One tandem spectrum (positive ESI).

{"title": "F1", "precursorMz": 778.5758, "precursorCharge": "1+", "mzs": [55.0552, 58.0661, 67.0551, 69.0708, 79.0550, 81.0706, 91.0549, 93.0706, 95.0863, 105.0705, 107.0862, 116.1074, 119.0859, 131.0856, 294.3159, 307.2995, 387.2895, 392.2926], "intensities": [9, 57, 27, 8, 22, 21, 28, 19, 14, 14, 9, 53, 10, 7, 12, 6, 100, 29], "ion": ["C4H7+", "C3H8N+", "C5H7+", "C5H9+", "C6H7+", "C6H9+", "C7H7+", "C7H9+", "C7H11+", "C8H9+", "C8H11+", "C6H14NO+", "C9H11+", "C10H11+", "", "", "", ""]}
-> The ion is C45H81NO7P+. Class: Glycerophospholipids. RT 11.2 min. Collision energy 40.

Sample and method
Sample origin: Mus musculus
Mass spectrometer: Thermo Q Exactive Plus Orbitrap
This injection: method: positive ion mode, reversed phase C18; treatment: sham surgery (control); material: heart; time: 8 weeks post-surgery; genotype: Fgf21 floxed control (wild type); surgery: Sham
Dataset: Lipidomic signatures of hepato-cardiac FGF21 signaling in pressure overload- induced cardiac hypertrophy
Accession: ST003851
